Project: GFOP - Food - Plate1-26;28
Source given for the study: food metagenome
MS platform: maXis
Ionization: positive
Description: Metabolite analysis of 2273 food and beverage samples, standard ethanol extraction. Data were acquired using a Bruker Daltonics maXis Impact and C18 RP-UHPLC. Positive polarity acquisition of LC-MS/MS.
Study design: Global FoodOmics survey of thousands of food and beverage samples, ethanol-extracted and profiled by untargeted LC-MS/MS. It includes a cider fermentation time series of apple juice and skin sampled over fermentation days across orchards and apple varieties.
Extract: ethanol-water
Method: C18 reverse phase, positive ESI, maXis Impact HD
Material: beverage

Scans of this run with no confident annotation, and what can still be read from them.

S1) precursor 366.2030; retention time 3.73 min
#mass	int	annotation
253.119	21	C12H17N2O4+
251.099	9
221.127	7
207.115	21
177.139	8	C11H17N2+
174.132	7
173.129	81	C8H17N2O2+
166.087	40	C9H12NO2+
136.074	11
128.109	10	C7H14NO+
121.085	13
120.081	100
110.071	8	C5H8N3+
86.097	36	C5H12N+
[M+H]+ of C18H27N3O5; a weak lead is Ser-Leu-Phe, CC(C)CC(NC(=O)C(N)CO)C(=O)NC(Cc1ccccc1)C(=O)O or something close to it. Confidence 0.51.
Candidates for C18H27N3O5 [M+H]+, with the chance of each: Leu-Ser-Phe, CC(C)CC(N)C(=O)NC(CO)C(=O)NC(Cc1ccccc1)C(=O)O 21% | Ser-Leu-Phe, CC(C)CC(NC(=O)C(N)CO)C(=O)NC(Cc1ccccc1)C(=O)O 6% | Ile-Ser-Phe, CCC(C)C(N)C(=O)NC(CO)C(=O)NC(Cc1ccccc1)C(=O)O 5% | Ser-Ile-Phe, CCC(C)C(NC(=O)C(N)CO)C(=O)NC(Cc1ccccc1)C(=O)O 4% | something else 64%

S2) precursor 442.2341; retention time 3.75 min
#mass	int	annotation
357.180	20	C20H25N2O4+ (loss of C4H7NO)
305.187	10	C17H25N2O3+
233.164	34
229.156	20	C11H21N2O3+
187.145	13	C9H19N2O2+
165.052	11	C4H9N2O5+
154.085	17
145.049	29
136.077	14	C8H10NO+
127.039	79	C6H7O3+
120.082	100
103.039	42	C4H7O3+
86.098	35
85.030	12
Best ion formula, uncertain: C24H32N3O5+. Confidence 0.79.
Candidates for C24H31N3O5 [M+H]+, with the chance of each: Phe-Leu-Tyr, CC(C)CC(NC(=O)C(N)Cc1ccccc1)C(=O)NC(Cc1ccc(O)cc1)C(=O)O 10% | Phe-Ile-Tyr, CCC(C)C(NC(=O)C(N)Cc1ccccc1)C(=O)NC(Cc1ccc(O)cc1)C(=O)O 8% | Ile-Phe-Tyr, CCC(C)C(N)C(=O)NC(Cc1ccccc1)C(=O)NC(Cc1ccc(O)cc1)C(=O)O 8% | Leu-Phe-Tyr, CC(C)CC(N)C(=O)NC(Cc1ccccc1)C(=O)NC(Cc1ccc(O)cc1)C(=O)O 8% | something else 66%

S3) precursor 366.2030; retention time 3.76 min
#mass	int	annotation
208.115	5
207.113	69	C11H15N2O2+
207.066	7	C11H11O4+
173.129	14	C8H17N2O2+
166.087	12	C9H12NO2+
162.092	19	C10H12NO+
144.082	12	C10H10N+
136.076	6	C8H10NO+
128.107	4
121.084	5
120.081	100
103.056	4
87.056	3
86.097	11	C5H12N+
Likely formula C18H27N3O5 ([M+H]+, ion C18H28N3O5+). Class: Polypeptides. Confidence 0.97.
Candidates for C18H27N3O5 [M+H]+, with the chance of each: Ser-Phe-Leu, CC(C)CC(NC(=O)C(Cc1ccccc1)NC(=O)C(N)CO)C(=O)O 23% | Ser-Phe-Ile, CCC(C)C(NC(=O)C(Cc1ccccc1)NC(=O)C(N)CO)C(=O)O 15% | something else 62%

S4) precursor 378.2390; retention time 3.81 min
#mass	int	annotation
279.170	10	C15H23N2O3+ (loss of C5H9NO)
265.157	8	C14H21N2O3+
263.138	18
246.114	13	C14H16NO3+
217.135	17	C13H17N2O+
187.146	13	C9H19N2O2+
183.149	23	C10H19N2O+
166.087	6	C9H12NO2+
136.076	12	C8H10NO+
123.044	7	C7H7O2+
121.086	15
120.082	100
86.097	24	C5H12N+
70.067	15
Best ion formula, uncertain: C20H32N3O4+. Confidence 0.59.
Candidates for C20H31N3O4 [M+H]+, with the chance of each: Ile-Phe-Val, CCC(C)C(N)C(=O)NC(Cc1ccccc1)C(=O)NC(C(=O)O)C(C)C 7% | Leu-Phe-Val, CC(C)CC(N)C(=O)NC(Cc1ccccc1)C(=O)NC(C(=O)O)C(C)C 6% | Phe-Leu-Val, CC(C)CC(NC(=O)C(N)Cc1ccccc1)C(=O)NC(C(=O)O)C(C)C 5% | Phe-Ile-Val, CCC(C)C(NC(=O)C(N)Cc1ccccc1)C(=O)NC(C(=O)O)C(C)C 3% | something else 79%

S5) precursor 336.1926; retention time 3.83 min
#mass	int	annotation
189.123	2
177.103	3
171.113	3
166.086	9	C9H12NO2+
163.039	2
144.121	2
143.118	45	C7H15N2O+
136.077	2
132.103	7	C6H14NO2+
132.082	2
121.085	6
120.081	100
103.055	3
86.097	25	C5H12N+
[M+H]+ of C17H25N3O4; a weak lead is Gly-Leu-Phe, CC(C)CC(NC(=O)CN)C(=O)NC(Cc1ccccc1)C(=O)O or something close to it. Confidence 0.51.
Candidates for C17H25N3O4 [M+H]+, with the chance of each: Gly-Leu-Phe, CC(C)CC(NC(=O)CN)C(=O)NC(Cc1ccccc1)C(=O)O 29% | Gly-Phe-Leu, CC(C)CC(NC(=O)C(Cc1ccccc1)NC(=O)CN)C(=O)O 5% | Gly-Phe-Ile, CCC(C)C(NC(=O)C(Cc1ccccc1)NC(=O)CN)C(=O)O 5% | Gly-Ile-Phe, CCC(C)C(NC(=O)CN)C(=O)NC(Cc1ccccc1)C(=O)O 5% | something else 56%

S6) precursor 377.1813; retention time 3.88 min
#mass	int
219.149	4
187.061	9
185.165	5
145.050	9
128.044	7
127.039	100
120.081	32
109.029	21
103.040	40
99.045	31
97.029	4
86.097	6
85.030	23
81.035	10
By mass alone: 103.040 C4H7O3+, 99.045 C5H7O2+, 86.097 C5H12N+, 85.030 C4H5O2+.

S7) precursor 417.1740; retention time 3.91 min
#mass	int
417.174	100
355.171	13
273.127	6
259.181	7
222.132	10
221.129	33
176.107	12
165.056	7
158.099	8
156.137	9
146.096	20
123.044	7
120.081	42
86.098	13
By mass alone: 86.098 C5H12N+. Possible markers: 86.098 (leucine or isoleucine immonium).

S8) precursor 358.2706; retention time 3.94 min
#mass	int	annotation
356.197	11
245.185	29
227.174	9
211.124	18
206.080	9
199.181	55	C11H23N2O+
163.123	42	C10H15N2+
151.039	24
147.045	6	C9H7O2+
132.102	11	C6H14NO2+
123.045	8	C7H7O2+
120.081	7
87.101	6
86.098	100	C5H12N+
Likely formula C18H35N3O4 ([M+H]+, ion C18H36N3O4+). Confidence 0.73.
Candidates for C18H35N3O4 [M+H]+, with the chance of each: Leu-leu-leu, CC(C)CC(N)C(=O)NC(CC(C)C)C(=O)NC(CC(C)C)C(=O)O 21% | Ile-Ile-Ile, CCC(C)C(N)C(=O)NC(C(=O)NC(C(=O)O)C(C)CC)C(C)CC 11% | Ile-Ile-Leu, CCC(C)C(N)C(=O)NC(C(=O)NC(CC(C)C)C(=O)O)C(C)CC 5% | Leu-Ile-Ile, CCC(C)C(NC(=O)C(NC(=O)C(N)CC(C)C)C(C)CC)C(=O)O 5% | Ile-Leu-Leu, CCC(C)C(N)C(=O)NC(CC(C)C)C(=O)NC(CC(C)C)C(=O)O 4% | something else 54%

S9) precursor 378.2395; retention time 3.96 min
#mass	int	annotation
279.171	20	C15H23N2O3+ (loss of C5H9NO)
213.160	12	C11H21N2O2+
186.170	8
185.166	100	C10H21N2O+
166.087	34	C9H12NO2+
127.040	35	C6H7O3+
121.085	7
120.082	77
109.030	9	C6H5O2+
103.040	17	C4H7O3+
99.045	10	C5H7O2+
86.098	96	C5H12N+
85.029	11	C4H5O2+
72.082	28
[M+H]+ of C20H31N3O4; a weak lead is Val-Ile-Phe, CCC(C)C(NC(=O)C(N)C(C)C)C(=O)NC(Cc1ccccc1)C(=O)O or something close to it. Confidence 0.52.
Candidates for C20H31N3O4 [M+H]+, with the chance of each: Val-Leu-Phe, CC(C)CC(NC(=O)C(N)C(C)C)C(=O)NC(Cc1ccccc1)C(=O)O 19% | Val-Ile-Phe, CCC(C)C(NC(=O)C(N)C(C)C)C(=O)NC(Cc1ccccc1)C(=O)O 8% | something else 73%

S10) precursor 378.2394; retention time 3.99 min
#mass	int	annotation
303.087	18
279.169	12
185.166	79	C10H21N2O+
166.089	19
163.039	23	C9H7O3+
159.092	19	C10H11N2+
151.040	18	C8H7O3+
127.040	40	C6H7O3+
123.045	16	C7H7O2+
120.082	100
103.039	14	C4H7O3+
86.097	47	C5H12N+
85.030	16
72.082	15
Likely formula C20H31N3O4 ([M+H]+, ion C20H32N3O4+). Confidence 0.81.
Candidates for C20H31N3O4 [M+H]+, with the chance of each: Leu-Val-Phe, CC(C)CC(N)C(=O)NC(C(=O)NC(Cc1ccccc1)C(=O)O)C(C)C 11% | Val-Leu-Phe, CC(C)CC(NC(=O)C(N)C(C)C)C(=O)NC(Cc1ccccc1)C(=O)O 11% | Ile-Val-Phe, CCC(C)C(N)C(=O)NC(C(=O)NC(Cc1ccccc1)C(=O)O)C(C)C 6% | Val-Ile-Phe, CCC(C)C(NC(=O)C(N)C(C)C)C(=O)NC(Cc1ccccc1)C(=O)O 5% | something else 67%

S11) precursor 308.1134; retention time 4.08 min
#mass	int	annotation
193.105	7
192.103	7	C11H14NO2+
162.091	3
148.048	8
147.101	9
147.044	100	C9H7O2+
146.096	9	C10H12N+
145.050	2
127.041	5
121.083	3
120.082	11
119.050	19	C8H7O+
99.045	3
91.055	3
Likely formula C15H17NO6 ([M+H]+, ion C15H18NO6+). Confidence 0.86.

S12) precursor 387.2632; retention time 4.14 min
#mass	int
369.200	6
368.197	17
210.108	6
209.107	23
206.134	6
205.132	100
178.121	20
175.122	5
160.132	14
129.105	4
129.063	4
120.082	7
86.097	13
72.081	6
By mass alone: 86.097 C5H12N+, 72.081 C4H10N+.

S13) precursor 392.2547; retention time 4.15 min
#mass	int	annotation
280.172	3
279.171	22	C15H23N2O3+
233.165	17	C14H21N2O+
227.176	3
200.183	3
199.181	28	C11H23N2O+
166.085	10
132.102	3
123.045	3
121.085	8
120.081	100
103.056	3
87.099	4
86.097	69	C5H12N+
[M+H]+ of C21H33N3O4; a weak lead is Leu-Ile-Phe, CCC(C)C(NC(=O)C(N)CC(C)C)C(=O)NC(Cc1ccccc1)C(=O)O or something close to it. Class: Polypeptides. Confidence 0.52.
Candidates for C21H33N3O4 [M+H]+, with the chance of each: Leu-Leu-Phe, CC(C)CC(N)C(=O)NC(CC(C)C)C(=O)NC(Cc1ccccc1)C(=O)O 14% | Ile-Leu-Phe, CCC(C)C(N)C(=O)NC(CC(C)C)C(=O)NC(Cc1ccccc1)C(=O)O 5% | Ile-Ile-Phe, CCC(C)C(N)C(=O)NC(C(=O)NC(Cc1ccccc1)C(=O)O)C(C)CC 4% | Leu-Ile-Phe, CCC(C)C(NC(=O)C(N)CC(C)C)C(=O)NC(Cc1ccccc1)C(=O)O 3% | something else 74%

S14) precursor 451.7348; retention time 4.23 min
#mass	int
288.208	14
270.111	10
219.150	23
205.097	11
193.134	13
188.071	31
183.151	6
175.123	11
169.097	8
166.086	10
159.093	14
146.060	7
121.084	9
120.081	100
Unknown.

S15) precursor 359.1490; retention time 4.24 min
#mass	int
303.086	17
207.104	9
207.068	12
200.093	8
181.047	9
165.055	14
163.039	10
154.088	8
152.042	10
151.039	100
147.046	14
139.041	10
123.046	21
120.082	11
Mass differences fit C4H8 to 303.086.

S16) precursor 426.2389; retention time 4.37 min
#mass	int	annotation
424.242	2
279.170	4
261.160	2
234.168	6
233.165	33	C14H21N2O+
166.088	4
156.140	8	C9H18NO+
147.045	3
121.085	10
120.081	100
118.067	1
103.056	2
87.100	2
86.098	24	C5H12N+
[M+H]+ of C24H31N3O4; a weak lead is Leu-Phe-Phe, CC(C)CC(N)C(=O)NC(Cc1ccccc1)C(=O)NC(Cc1ccccc1)C(=O)O or something close to it. Class: Polypeptides. Confidence 0.53.
Candidates for C24H31N3O4 [M+H]+, with the chance of each: Phe-Leu-Phe, CC(C)CC(NC(=O)C(N)Cc1ccccc1)C(=O)NC(Cc1ccccc1)C(=O)O 25% | Leu-Phe-Phe, CC(C)CC(N)C(=O)NC(Cc1ccccc1)C(=O)NC(Cc1ccccc1)C(=O)O 14% | Phe-Phe-Leu, CC(C)CC(NC(=O)C(Cc1ccccc1)NC(=O)C(N)Cc1ccccc1)C(=O)O 4% | Phe-Ile-Phe, CCC(C)C(NC(=O)C(N)Cc1ccccc1)C(=O)NC(Cc1ccccc1)C(=O)O 3% | something else 54%

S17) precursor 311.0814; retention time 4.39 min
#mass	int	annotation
311.081	17	C12H15N4O4S+ (precursor)
245.104	13	C12H13N4O2+ (loss of H2O2S)
230.080	5
218.023	8	C6H8N3O4S+ (*S(=O)(=O)Nc1cc(OC)nc(OC)n1)
173.059	7
157.081	5
156.077	100	C6H10N3O2+ (*Nc1cc(OC)nc(OC)n1)
156.012	37	C6H6NO2S+ (*S(=O)(=O)c1ccc(N)cc1)
155.069	8
154.062	13	C6H8N3O2+ (*Nc1cc(OC)nc(OC)n1)
127.051	4
125.059	3
108.045	36	C6H6NO+
92.050	19	C6H6N+ (*c1ccc(N)cc1)
Likely Sulfadimethoxine, COc1cc(NS(=O)(=O)c2ccc(N)cc2)nc(OC)n1 (C12H14N4O4S, [M+H]+). Confidence 0.79.
Candidates for C12H14N4O4S [M+H]+, with the chance of each: Sulfadimethoxine, COc1cc(NS(=O)(=O)c2ccc(N)cc2)nc(OC)n1 79% | sulphamoprine, COc1cc(OC)nc(NS(=O)(=O)c2ccc(N)cc2)n1 9% | Sulfadoxine, COc1ncnc(NS(=O)(=O)c2ccc(N)cc2)c1OC 5% | something else 7%

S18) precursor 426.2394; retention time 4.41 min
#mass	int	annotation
314.155	2
313.155	9	C18H21N2O3+
267.151	4
261.159	2
234.166	4
233.165	20	C14H21N2O+
188.070	2
166.086	4	C9H12NO2+
147.045	3
136.076	1
121.085	8
120.082	100
103.053	2
86.097	13	C5H12N+
[M+H]+ of C24H31N3O4; a weak lead is Leu-Phe-Phe, CC(C)CC(N)C(=O)NC(Cc1ccccc1)C(=O)NC(Cc1ccccc1)C(=O)O or something close to it. Class: Polypeptides. Confidence 0.53.
Candidates for C24H31N3O4 [M+H]+, with the chance of each: Phe-Leu-Phe, CC(C)CC(NC(=O)C(N)Cc1ccccc1)C(=O)NC(Cc1ccccc1)C(=O)O 25% | Leu-Phe-Phe, CC(C)CC(N)C(=O)NC(Cc1ccccc1)C(=O)NC(Cc1ccccc1)C(=O)O 14% | Phe-Phe-Leu, CC(C)CC(NC(=O)C(Cc1ccccc1)NC(=O)C(N)Cc1ccccc1)C(=O)O 4% | Phe-Ile-Phe, CCC(C)C(NC(=O)C(N)Cc1ccccc1)C(=O)NC(Cc1ccccc1)C(=O)O 3% | something else 54%

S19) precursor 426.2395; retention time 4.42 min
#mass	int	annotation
313.156	5	C18H21N2O3+
279.171	3
267.151	3
261.161	4
234.169	3
233.165	24	C14H21N2O+
188.072	6	C11H10NO2+
166.088	8	C9H12NO2+
147.046	3
146.061	3
121.085	8
120.081	100
103.055	4
86.098	13	C5H12N+
[M+H]+ of C24H31N3O4; a weak lead is Leu-Phe-Phe, CC(C)CC(N)C(=O)NC(Cc1ccccc1)C(=O)NC(Cc1ccccc1)C(=O)O or something close to it. Class: Polypeptides. Confidence 0.53.
Candidates for C24H31N3O4 [M+H]+, with the chance of each: Phe-Leu-Phe, CC(C)CC(NC(=O)C(N)Cc1ccccc1)C(=O)NC(Cc1ccccc1)C(=O)O 25% | Leu-Phe-Phe, CC(C)CC(N)C(=O)NC(Cc1ccccc1)C(=O)NC(Cc1ccccc1)C(=O)O 14% | Phe-Phe-Leu, CC(C)CC(NC(=O)C(Cc1ccccc1)NC(=O)C(N)Cc1ccccc1)C(=O)O 4% | Phe-Ile-Phe, CCC(C)C(NC(=O)C(N)Cc1ccccc1)C(=O)NC(Cc1ccccc1)C(=O)O 3% | something else 54%

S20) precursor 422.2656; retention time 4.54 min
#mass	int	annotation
273.079	9
271.058	21
267.171	16	C14H23N2O3+
263.080	18	C13H13NO5+•
240.066	8
235.145	22	C13H19N2O2+
230.140	46	C11H20NO4+
166.087	8	C9H12NO2+
160.134	20	C8H18NO2+
154.088	51
147.043	10
136.077	100	C8H10NO+
123.044	10	C7H7O2+
120.081	33
Likely formula C22H35N3O5 ([M+H]+, ion C22H36N3O5+). Confidence 0.71.

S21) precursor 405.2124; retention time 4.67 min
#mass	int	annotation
271.084	2
253.069	2
187.060	8
145.051	8	C6H9O4+
128.043	6
127.040	100	C6H7O3+
109.029	24	C6H5O2+
104.043	2
103.040	47	C4H7O3+
100.047	2
99.045	34	C5H7O2+
97.030	4	C5H5O2+
85.030	25
81.035	8	C5H5O+
Best ion formula, uncertain: C19H33O9+. Confidence 0.73.

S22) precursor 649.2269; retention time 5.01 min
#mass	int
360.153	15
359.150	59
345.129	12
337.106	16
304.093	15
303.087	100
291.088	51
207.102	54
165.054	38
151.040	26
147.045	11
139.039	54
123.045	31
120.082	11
By mass alone: 123.045 C7H7O2+.

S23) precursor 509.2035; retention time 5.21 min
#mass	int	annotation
390.145	3
364.155	2
363.153	25
362.150	90	C21H20N3O3+
344.141	3
311.093	2
310.091	21
309.088	100	C17H13N2O4+
292.079	5
291.077	23	C17H11N2O3+
282.096	9
281.093	51	C16H13N2O3+
264.086	11
263.082	56	C16H11N2O2+
Likely formula C26H28N4O7 ([M+H]+, ion C26H29N4O7+). Confidence 0.82.
Candidates for C26H28N4O7 [M+H]+, with the chance of each: CC(C)C(NC(=O)CN1C(=O)c2ccccc2N2C(=O)c3ccccc3C12)C(=O)NC(C(=O)O)C(C)O (in silico) 11% | CC(C)C(NC(=O)c1cc2c([nH]c3ccccc32)c(-c2ccc(CO)o2)n1)C(=O)NC(C(=O)O)C(C)O (in silico) 3% | something else 86%

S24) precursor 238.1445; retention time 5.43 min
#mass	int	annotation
238.144	9	C13H20NO3+ (precursor)
179.127	9
178.123	100	C11H16NO+ (loss of C2H4O2)
162.092	2
150.129	5	C10H16N+ (loss of C3H4O3)
149.082	4
148.076	16	C9H10NO+ (loss of C4H10O2)
137.097	4	C9H13O+
136.113	25	C9H14N+
121.088	3
119.086	7	C9H11+
109.066	10	C7H9O+
108.081	3
94.068	2
Likely formula C13H19NO3 ([M+H]+, ion C13H20NO3+). Confidence 0.86.

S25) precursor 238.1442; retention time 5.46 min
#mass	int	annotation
238.143	11	C13H20NO3+ (precursor)
179.127	9
178.123	100	C11H16NO+ (loss of C2H4O2)
166.088	3
162.093	5	C10H12NO+ (loss of C3H8O2)
150.127	6
149.086	6
148.076	22	C9H10NO+ (loss of C4H10O2)
137.095	5
136.113	29	C9H14N+
135.104	4
121.092	3
119.086	10	C9H11+
109.064	6
Likely formula C13H19NO3 ([M+H]+, ion C13H20NO3+). Confidence 0.85.

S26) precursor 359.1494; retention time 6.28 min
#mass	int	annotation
208.109	100	C12H16O3+•
194.092	22
193.087	63	C11H13O3+
192.079	18	C11H12O3+•
179.072	31	C10H11O3+
177.090	15
177.057	73
176.083	22	C11H12O2+•
165.091	14	C10H13O2+
161.061	14	C10H9O2+
151.078	12
149.060	12	C9H9O2+
135.046	14	C8H7O2+
133.066	18	C9H9O+
Likely formula C20H22O6 ([M+H]+, ion C20H23O6+). Confidence 0.75.
Candidates for C20H22O6 [M+H]+, with the chance of each: COc1cc(C2Oc3cc(C(C)=O)ccc3OC2C)cc(OC)c1OC (in silico) 15% | something else 85%

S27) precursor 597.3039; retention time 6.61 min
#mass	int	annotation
339.281	3
338.278	24
337.275	100	C21H37O3+
335.074	5	C9H20O11P+
317.063	2
263.237	6	C18H31O+
261.037	4	C6H14O9P+
245.227	2
173.022	4	C3H10O6P+
155.011	13	C3H8O5P+
123.117	2
109.102	2
98.985	5	H4O4P+
95.086	3
Tentatively the lipid LPI 18:2 (C27H49O12P, [M+H]+). Confidence 0.67.

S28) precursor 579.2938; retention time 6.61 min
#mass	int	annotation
338.278	7
337.275	36	C21H37O3+
317.064	12	C9H18O10P+
263.237	22	C18H31O+
245.227	12	C18H29+
155.011	100	C3H8O5P+
149.133	6	C11H17+
147.118	6	C11H15+
135.117	4	C10H15+
123.118	6	C9H15+
121.102	5	C9H13+
109.100	9
98.985	13	H4O4P+
95.085	8	C7H11+
Best ion formula, uncertain: C27H48O11P+. Confidence 0.80.

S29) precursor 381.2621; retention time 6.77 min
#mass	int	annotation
381.262	100	C20H38NaO5+ (precursor)
379.244	3
364.245	2
363.250	12	C20H36NaO4+ (loss of H2O)
Best ion formula, uncertain: C20H38NaO5+. A better scan would help confirm this. Confidence 0.89.
